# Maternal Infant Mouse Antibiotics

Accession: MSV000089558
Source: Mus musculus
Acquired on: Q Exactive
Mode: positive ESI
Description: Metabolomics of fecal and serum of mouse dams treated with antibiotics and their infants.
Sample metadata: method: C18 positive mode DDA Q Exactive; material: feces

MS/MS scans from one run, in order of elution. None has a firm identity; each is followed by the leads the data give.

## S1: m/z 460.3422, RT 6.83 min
195.1382: 100 = C12H19O2+; 387.2533: 18 = C24H35O4+ loss of C4H11N; 109.1014: 18 = C8H13+; 371.2220: 17; 196.1416: 11; 149.1329: 10 = C11H17+; 139.0757: 10 = C8H11O2+; 95.0857: 10 = C7H11+; 388.2585: 9; 57.0705: 8 = C4H9+; 89.0599: 8; 151.1487: 7 = C11H19+; 125.0965: 6 = C8H13O+; 69.0703: 5 = C5H9+; 167.1433: 5 = C11H19O+; 331.1909: 5 = C20H27O4+; 123.1169: 5 = C9H15+; 110.1048: 5.
What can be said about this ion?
Ion C28H46NO4+, likely [M+NH4]+ of C28H42O4; structure open. (p = 0.79)

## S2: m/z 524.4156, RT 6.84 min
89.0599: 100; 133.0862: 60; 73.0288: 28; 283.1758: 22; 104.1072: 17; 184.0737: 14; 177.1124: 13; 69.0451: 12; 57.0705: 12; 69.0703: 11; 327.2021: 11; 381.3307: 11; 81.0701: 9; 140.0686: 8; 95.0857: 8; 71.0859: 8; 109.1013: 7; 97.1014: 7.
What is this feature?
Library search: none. Ranked ion formulas (unconfirmed): C27H58NO8+ 0.27. Low-mass fragments fit 133.0862 C6H13O3+, 109.1013 C8H13+, 104.1072 C5H14NO+, 97.1014 C7H13+, 95.0857 C7H11+, 89.0599 C4H9O2+, 81.0701 C6H9+, 73.0288 C3H5O2+, 71.0859 C5H11+, 69.0703 C5H9+, 69.0451 C3H5N2+, 57.0705 C4H9+. Often a marker: 133.0862 (polyethylene glycol unit), 104.1072 (choline), 89.0599 (polyethylene glycol unit); isomers are possible.

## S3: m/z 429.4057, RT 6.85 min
338.3421: 100 = C22H44NO+ loss of C3H9NO2; 165.0913: 73 = C10H13O2+; 339.3459: 27; 57.0705: 25 = C4H9+; 83.0858: 22 = C6H11+; 95.0856: 21 = C7H11+; 71.0859: 21 = C5H11+; 97.1013: 20 = C7H13+; 81.0702: 19 = C6H9+; 69.0704: 19 = C5H9+; 109.1015: 18 = C8H13+; 321.3157: 15 = C22H41O+; 163.1118: 13 = C11H15O+; 85.1014: 12 = C6H13+; 191.1069: 11; 121.1014: 10 = C9H13+; 123.1170: 10 = C9H15+; 205.1226: 10.
Annotation?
The ion is C25H53N2O3+. This scan alone may not settle the call. (p = 0.94)

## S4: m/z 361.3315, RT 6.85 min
87.0443: 100 = C4H7O2+; 131.0705: 85 = C6H11O3+; 57.0705: 37 = C4H9+; 71.0860: 30 = C5H11+; 59.0497: 27 = C3H7O+; 89.0599: 23; 85.1014: 19 = C6H13+; 163.0757: 12; 151.0968: 10 = C6H15O4+; 164.0789: 8; 149.0812: 7 = C6H13O4+; 90.9767: 5; 105.0336: 5; 69.0704: 4 = C5H9+; 109.1013: 4 = C8H13+; 81.0701: 4 = C6H9+; 133.0861: 4; 97.1014: 4.
Which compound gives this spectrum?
Ion C21H45O4+, likely [M+H]+ of C21H44O4; structure open. (p = 0.76)

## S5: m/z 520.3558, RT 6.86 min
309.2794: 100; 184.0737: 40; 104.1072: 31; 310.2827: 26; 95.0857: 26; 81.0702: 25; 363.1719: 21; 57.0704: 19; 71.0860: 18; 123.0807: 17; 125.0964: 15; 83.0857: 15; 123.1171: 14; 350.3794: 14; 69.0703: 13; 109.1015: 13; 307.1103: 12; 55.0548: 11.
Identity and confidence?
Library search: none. Ranked ion formulas (unconfirmed): C30H51NO4P+ 0.83. Under C30H51NO4P+: peaks explained: 363.1719 C20H28O4P+, 350.3794 C24H48N+, 307.1103 C16H20O4P+, 184.0737 C5H15NO4P+, 125.0964 C8H13O+, 123.1171 C9H15+, 123.0807 C8H11O+, 109.1015 C8H13+, 104.1072 C5H14NO+, 95.0857 C7H11+, 83.0857 C6H11+, 81.0702 C6H9+, 71.0860 C5H11+, 69.0703 C5H9+, 57.0704 C4H9+, 55.0548 C4H7+.

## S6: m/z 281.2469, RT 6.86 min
85.0287: 100 = C4H5O2+; 281.2477: 39 = C18H33O2+ precursor; 95.0857: 13 = C7H11+; 69.0703: 13 = C5H9+; 83.0858: 13 = C6H11+; 109.1014: 10 = C8H13+; 81.0701: 10 = C6H9+; 57.0704: 10 = C4H9+; 97.1014: 8 = C7H13+; 205.1954: 8 = C15H25+ loss of C3H8O2; 121.1015: 7 = C9H13+; 123.1171: 6 = C9H15+; 225.1024: 6; 55.0548: 6 = C4H7+; 135.1170: 6 = C10H15+; 113.0599: 6 = C6H9O2+; 107.0857: 5 = C8H11+; 93.0701: 5 = C7H9+.
What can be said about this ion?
Ion C18H33O2+, likely [M+H]+ of C18H32O2; structure open. (p = 0.70).
Chance of each structure for C18H32O2 [M+H]+: 0.13 CCCCCCCCCCCCC1CC(=O)C=C(C)O1 (in silico); 0.07 5,5-dihexylcyclohexane-1,3-dione, CCCCCCC1(CCCCCC)CC(=O)CC(=O)C1; 0.80 not listed

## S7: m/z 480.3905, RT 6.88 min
89.0599: 100; 133.0862: 65; 239.1493: 52 = C10H23O6+; 73.0288: 35 = C3H5O2+; 283.1759: 18 = C12H27O7+; 177.1124: 11; 57.0704: 10 = C4H9+; 71.0860: 8 = C5H11+; 69.0703: 7 = C5H9+; 83.0858: 6 = C6H11+; 109.1014: 6 = C8H13+; 85.1014: 6 = C6H13+; 267.1450: 6 = C11H23O7+; 95.0856: 5 = C7H11+; 195.1228: 5 = C8H19O5+; 87.0443: 4 = C4H7O2+; 240.1527: 4; 223.0641: 4.
Identity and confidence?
Ion C25H54NO7+, likely [M+NH4]+ of C25H50O7; structure open. Class: Carboxylic acids and derivatives. (p = 0.89).
Chance of each structure for C25H50O7 [M+NH4]+: 0.11 CCCCCCCCCCCCCCOCCOCCOCCOCCOCCOC=O (in silico); 0.05 CCCCCCCCCCCCCOCCOCCOCCOCCOCCOC(C)=O; 0.84 not listed

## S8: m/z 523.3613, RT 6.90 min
89.0599: 100; 73.0288: 60 = C3H5O2+; 57.0705: 47 = C4H9+; 71.0859: 41 = C5H11+; 523.3616: 39 = C28H52NaO7+ precursor; 133.0863: 33; 381.3299: 27; 104.1072: 19; 85.1014: 17 = C6H13+; 184.0735: 16 = C9H12O4+•; 95.0856: 16 = C7H11+; 69.0451: 15; 83.0857: 15 = C6H11+; 109.1013: 13 = C8H13+; 69.0703: 13 = C5H9+; 87.0442: 11 = C4H7O2+; 177.1126: 10; 81.0702: 9 = C6H9+.
What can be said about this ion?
Tentative composition C28H52NaO7+.

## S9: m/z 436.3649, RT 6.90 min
89.0599: 100; 195.1230: 78 = C8H19O5+; 73.0288: 71 = C3H5O2+; 133.0862: 54; 239.1493: 18 = C10H23O6+; 223.1180: 14 = C9H19O6+; 71.0859: 14 = C5H11+; 57.0704: 13 = C4H9+; 151.0968: 9 = C6H15O4+; 177.1123: 9; 85.1014: 9 = C6H13+; 196.1265: 7; 109.1013: 6 = C8H13+; 107.0704: 5 = C4H11O3+; 205.1073: 5 = C9H17O5+; 69.0703: 4 = C5H9+; 87.0442: 4; 95.0857: 4.
What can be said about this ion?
Ion C23H50NO6+, likely [M+NH4]+ of C23H46O6; structure open. Class: Carboxylic acids and derivatives. (p = 0.88).
Chance of each structure for C23H46O6 [M+NH4]+: 0.21 CCCCCCCCCCCCCCOCCOCCOCCOCCOC=O (in silico); 0.79 not listed

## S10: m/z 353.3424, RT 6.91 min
60.0449: 100; 109.1014: 76 = C8H13+; 95.0857: 62 = C7H11+; 69.0703: 56 = C5H9+; 81.0702: 46 = C6H9+; 97.1014: 44 = C7H13+; 123.1171: 40 = C9H15+; 83.0858: 39 = C6H11+; 57.0705: 28 = C4H9+; 71.0858: 26 = C5H11+; 137.1327: 24 = C10H17+; 151.1485: 22 = C11H19+; 111.1171: 22 = C8H15+; 149.1329: 20 = C11H17+; 121.1014: 20 = C9H13+; 135.1171: 17 = C10H15+; 67.0546: 14 = C5H7+; 107.0856: 13 = C8H11+.
Which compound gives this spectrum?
Ion C23H45O2+, likely [M+H]+ of C23H44O2; structure open. (p = 0.84)

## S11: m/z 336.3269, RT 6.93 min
336.3266: 100 = C22H42NO+ precursor; 83.0858: 29 = C6H11+; 100.1123: 20 = C6H14N+; 57.0705: 17 = C4H9+; 151.0967: 15; 95.0857: 14 = C7H11+; 69.0703: 14 = C5H9+; 97.1014: 14 = C7H13+; 89.0598: 13; 71.0860: 12 = C5H11+; 55.0548: 12 = C4H7+; 81.0703: 11 = C6H9+; 109.1014: 9 = C8H13+; 135.1171: 9 = C10H15+; 254.2481: 8 = C16H32NO+ loss of C6H10; 97.0650: 7 = C6H9O+; 111.1171: 7 = C8H15+; 85.1015: 7 = C6H13+.
What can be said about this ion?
Ion C22H42NO+, likely [M+H]+ of C22H41NO; structure open. (p = 0.72)

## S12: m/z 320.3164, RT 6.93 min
121.0862: 100 = C5H13O3+; 59.0497: 65 = C3H7O+; 89.0599: 45; 103.0755: 36 = C5H11O2+; 184.8892: 13; 122.0895: 6; 57.0705: 6 = C4H9+; 71.0860: 6 = C5H11+; 199.1696: 4; 85.1013: 3; 107.0705: 3; 109.1015: 3; 90.0632: 3; 97.0650: 3; 104.0787: 2; 95.0856: 2.
Best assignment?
Tentatively 1-[2-(2-methoxyethoxy)ethoxy]tridecane, CCCCCCCCCCCCCOCCOCCOC or a related isomer (C18H38O3, [M+NH4]+). Class: Organooxygen compounds. (p = 0.70).
Chance of each structure for C18H38O3 [M+NH4]+: 0.70 1-[2-(2-methoxyethoxy)ethoxy]tridecane, CCCCCCCCCCCCCOCCOCCOC; 0.30 not listed

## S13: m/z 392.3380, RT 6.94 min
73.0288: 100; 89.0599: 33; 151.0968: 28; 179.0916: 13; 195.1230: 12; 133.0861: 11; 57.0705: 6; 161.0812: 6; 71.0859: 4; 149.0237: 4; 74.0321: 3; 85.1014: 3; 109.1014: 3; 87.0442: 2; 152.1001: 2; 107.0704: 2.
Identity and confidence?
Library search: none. Ranked ion formulas (unconfirmed): C21H46NO5+ 0.81. The first would be C21H42O5 as [M+NH4]+. Under C21H46NO5+: fragments: 195.1230 C8H19O5+, 179.0916 C7H15O5+, 161.0812 C7H13O4+, 151.0968 C6H15O4+, 73.0288 C3H5O2+, 57.0705 C4H9+.

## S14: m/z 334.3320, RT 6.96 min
57.0705: 100 = C4H9+; 71.0859: 96 = C5H11+; 59.0497: 91 = C3H7O+; 85.1014: 54 = C6H13+; 151.0968: 30; 117.0912: 25 = C6H13O2+; 83.0858: 24 = C6H11+; 97.0650: 20 = C6H9O+; 81.0703: 19 = C6H9+; 89.0599: 19; 97.1014: 16 = C7H13+; 95.0856: 14 = C7H11+; 109.1013: 13 = C8H13+; 69.0703: 11 = C5H9+; 135.1017: 10 = C6H15O3+; 111.1170: 9 = C8H15+; 55.0548: 8 = C4H7+; 123.1171: 8 = C9H15+.
What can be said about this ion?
Tentative composition C19H44NO3+. Another ion of the same compound would help confirm this. (p = 0.74)

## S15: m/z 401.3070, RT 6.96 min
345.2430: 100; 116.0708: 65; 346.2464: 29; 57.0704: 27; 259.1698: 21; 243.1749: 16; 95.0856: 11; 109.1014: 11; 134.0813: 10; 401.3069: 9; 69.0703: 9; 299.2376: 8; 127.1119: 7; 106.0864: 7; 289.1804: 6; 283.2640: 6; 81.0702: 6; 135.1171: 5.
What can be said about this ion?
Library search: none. No formula scored well. Low-mass fragments fit 135.1171 C10H15+, 134.0813 C5H12NO3+, 127.1119 C8H15O+, 116.0708 C5H10NO2+, 109.1014 C8H13+, 106.0864 C4H12NO2+, 95.0856 C7H11+, 81.0702 C6H9+, 69.0703 C5H9+, 57.0704 C4H9+.

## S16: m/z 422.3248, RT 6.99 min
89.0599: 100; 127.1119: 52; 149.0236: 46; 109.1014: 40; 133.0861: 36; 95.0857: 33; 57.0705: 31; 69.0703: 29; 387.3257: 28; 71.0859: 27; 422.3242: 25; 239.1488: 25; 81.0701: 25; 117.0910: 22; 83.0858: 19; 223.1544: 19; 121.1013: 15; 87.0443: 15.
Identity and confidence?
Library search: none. No formula scored well. Low-mass fragments fit 133.0861 C6H13O3+, 127.1119 C8H15O+, 121.1013 C9H13+, 117.0910 C6H13O2+, 109.1014 C8H13+, 95.0857 C7H11+, 89.0599 C4H9O2+, 87.0443 C4H7O2+, 83.0858 C6H11+, 81.0701 C6H9+, 71.0859 C5H11+, 69.0703 C5H9+, 57.0705 C4H9+. Often a marker: 133.0861 (polyethylene glycol unit), 89.0599 (polyethylene glycol unit); isomers are possible.

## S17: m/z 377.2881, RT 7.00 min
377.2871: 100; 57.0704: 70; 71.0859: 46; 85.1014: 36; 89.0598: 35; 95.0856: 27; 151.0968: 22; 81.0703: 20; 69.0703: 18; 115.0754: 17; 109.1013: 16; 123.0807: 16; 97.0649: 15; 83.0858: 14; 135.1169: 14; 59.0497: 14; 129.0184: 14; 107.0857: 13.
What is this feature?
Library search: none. No formula scored well. Low-mass fragments fit 151.0968 C6H15O4+, 135.1169 C10H15+, 129.0184 C5H5O4+, 123.0807 C8H11O+, 115.0754 C6H11O2+, 109.1013 C8H13+, 107.0857 C8H11+, 97.0649 C6H9O+, 95.0856 C7H11+, 89.0598 C4H9O2+, 85.1014 C6H13+, 83.0858 C6H11+, 81.0703 C6H9+, 71.0859 C5H11+, 69.0703 C5H9+, 59.0497 C3H7O+, 57.0704 C4H9+. Often a marker: 89.0598 (polyethylene glycol unit); isomers are possible.

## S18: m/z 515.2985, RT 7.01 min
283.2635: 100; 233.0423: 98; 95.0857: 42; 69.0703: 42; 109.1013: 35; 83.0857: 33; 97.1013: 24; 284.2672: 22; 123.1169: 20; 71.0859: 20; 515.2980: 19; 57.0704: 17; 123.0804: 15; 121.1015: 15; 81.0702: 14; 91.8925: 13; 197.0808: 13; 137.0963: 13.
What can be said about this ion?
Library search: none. Ranked ion formulas (unconfirmed): C23H48O10P+ 0.28; C28H44NaO7+ 0.10. Low-mass fragments fit 137.0963 C9H13O+, 123.1169 C9H15+, 123.0804 C8H11O+, 121.1015 C9H13+, 109.1013 C8H13+, 97.1013 C7H13+, 95.0857 C7H11+, 83.0857 C6H11+, 81.0702 C6H9+, 71.0859 C5H11+, 69.0703 C5H9+, 57.0704 C4H9+.

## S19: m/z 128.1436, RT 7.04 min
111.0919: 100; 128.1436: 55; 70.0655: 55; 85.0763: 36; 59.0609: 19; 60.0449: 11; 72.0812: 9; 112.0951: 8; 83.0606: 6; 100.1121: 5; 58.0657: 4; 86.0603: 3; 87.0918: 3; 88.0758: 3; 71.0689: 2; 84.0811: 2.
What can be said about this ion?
Ion C8H18N+, likely [M+H]+ of C8H17N; structure open. Much of the strong signal is not assigned to this ion.

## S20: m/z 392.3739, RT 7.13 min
89.0599: 100; 151.0967: 42 = C6H15O4+; 57.0704: 33 = C4H9+; 71.0859: 31 = C5H11+; 133.0862: 22; 85.1014: 19 = C6H13+; 195.1230: 18; 59.0497: 11 = C3H7O+; 375.3474: 9 = C22H47O4+ loss of NH3; 149.0236: 8; 69.0703: 7 = C5H9+; 83.0858: 6 = C6H11+; 107.0706: 6 = C4H11O3+; 109.1014: 5 = C8H13+; 95.0858: 4 = C7H11+; 90.0633: 4; 97.1014: 4; 81.0701: 4.
Identity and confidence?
Tentatively 2-[2-(2-hexadecoxyethoxy)ethoxy]ethanol, CCCCCCCCCCCCCCCCOCCOCCOCCO or a related isomer (C22H46O4, [M+NH4]+). (p = 0.52).
Chance of each structure for C22H46O4 [M+NH4]+: 0.52 2-[2-(2-hexadecoxyethoxy)ethoxy]ethanol, CCCCCCCCCCCCCCCCOCCOCCOCCO; 0.48 not listed

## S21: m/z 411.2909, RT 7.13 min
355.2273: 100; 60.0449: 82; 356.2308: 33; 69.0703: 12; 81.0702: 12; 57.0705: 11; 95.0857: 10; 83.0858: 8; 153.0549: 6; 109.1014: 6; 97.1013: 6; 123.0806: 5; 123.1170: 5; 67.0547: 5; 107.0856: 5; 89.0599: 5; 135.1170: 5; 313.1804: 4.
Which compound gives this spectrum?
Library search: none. No formula scored well. Precursor loses C4H8 to 355.2273. Low-mass fragments fit 153.0549 C8H9O3+, 123.1170 C9H15+, 123.0806 C8H11O+, 109.1014 C8H13+, 97.1013 C7H13+, 95.0857 C7H11+, 83.0858 C6H11+, 81.0702 C6H9+, 69.0703 C5H9+, 67.0547 C5H7+, 60.0449 C2H6NO+, 57.0705 C4H9+.

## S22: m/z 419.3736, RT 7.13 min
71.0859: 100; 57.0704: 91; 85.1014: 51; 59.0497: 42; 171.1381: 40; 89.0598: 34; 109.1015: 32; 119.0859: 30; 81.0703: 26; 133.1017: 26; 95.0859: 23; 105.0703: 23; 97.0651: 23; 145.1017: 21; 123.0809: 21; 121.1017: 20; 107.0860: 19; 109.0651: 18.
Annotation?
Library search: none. Ranked ion formulas (unconfirmed): C24H51O5+ 0.84. The first would be C24H50O5 as [M+H]+. Under C24H51O5+: fragment formulas: 171.1381 C10H19O2+, 145.1017 C11H13+, 133.1017 C10H13+, 123.0809 C8H11O+, 121.1017 C9H13+, 119.0859 C9H11+, 109.1015 C8H13+, 109.0651 C7H9O+, 107.0860 C8H11+, 105.0703 C8H9+, 97.0651 C6H9O+, 95.0859 C7H11+, 85.1014 C6H13+, 81.0703 C6H9+, 71.0859 C5H11+, 59.0497 C3H7O+, 57.0704 C4H9+.

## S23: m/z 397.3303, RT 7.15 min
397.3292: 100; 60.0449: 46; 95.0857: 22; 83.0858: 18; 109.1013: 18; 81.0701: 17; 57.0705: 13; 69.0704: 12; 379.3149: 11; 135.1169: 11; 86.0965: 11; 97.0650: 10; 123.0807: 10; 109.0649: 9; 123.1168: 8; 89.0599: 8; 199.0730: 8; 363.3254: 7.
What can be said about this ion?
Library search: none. No formula scored well. Low-mass fragments fit 135.1169 C10H15+, 123.1168 C9H15+, 123.0807 C8H11O+, 109.1013 C8H13+, 109.0649 C7H9O+, 97.0650 C6H9O+, 95.0857 C7H11+, 89.0599 C4H9O2+, 86.0965 C5H12N+, 83.0858 C6H11+, 81.0701 C6H9+, 69.0704 C5H9+, 60.0449 C2H6NO+, 57.0705 C4H9+. Often a marker: 89.0599 (polyethylene glycol unit), 86.0965 (leucine or isoleucine immonium); isomers are possible.

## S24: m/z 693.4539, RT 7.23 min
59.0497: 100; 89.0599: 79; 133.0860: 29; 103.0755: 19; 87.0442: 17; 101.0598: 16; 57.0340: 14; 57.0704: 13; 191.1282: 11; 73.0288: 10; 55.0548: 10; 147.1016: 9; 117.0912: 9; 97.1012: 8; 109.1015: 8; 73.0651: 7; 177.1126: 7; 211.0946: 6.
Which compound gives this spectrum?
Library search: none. Ranked ion formulas (unconfirmed): C34H65N2O12+ 0.16. Low-mass fragments fit 147.1016 C7H15O3+, 133.0860 C6H13O3+, 117.0912 C6H13O2+, 109.1015 C8H13+, 103.0755 C5H11O2+, 101.0598 C5H9O2+, 97.1012 C7H13+, 89.0599 C4H9O2+, 87.0442 C4H7O2+, 73.0651 C4H9O+, 73.0288 C3H5O2+, 59.0497 C3H7O+, 57.0704 C4H9+, 57.0340 C3H5O+, 55.0548 C4H7+. Often a marker: 133.0860 (polyethylene glycol unit), 89.0599 (polyethylene glycol unit); isomers are possible.

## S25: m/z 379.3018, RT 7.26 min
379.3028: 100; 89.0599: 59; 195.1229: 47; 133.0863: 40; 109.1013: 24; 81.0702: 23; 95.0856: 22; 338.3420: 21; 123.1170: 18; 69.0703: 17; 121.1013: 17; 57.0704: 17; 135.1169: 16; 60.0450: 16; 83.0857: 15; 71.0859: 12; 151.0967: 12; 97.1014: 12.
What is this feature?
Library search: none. No formula scored well. Low-mass fragments fit 151.0967 C6H15O4+, 135.1169 C10H15+, 133.0863 C6H13O3+, 123.1170 C9H15+, 121.1013 C9H13+, 109.1013 C8H13+, 97.1014 C7H13+, 95.0856 C7H11+, 89.0599 C4H9O2+, 83.0857 C6H11+, 81.0702 C6H9+, 71.0859 C5H11+, 69.0703 C5H9+, 60.0450 C2H6NO+, 57.0704 C4H9+. Often a marker: 133.0863 (polyethylene glycol unit), 89.0599 (polyethylene glycol unit); isomers are possible.
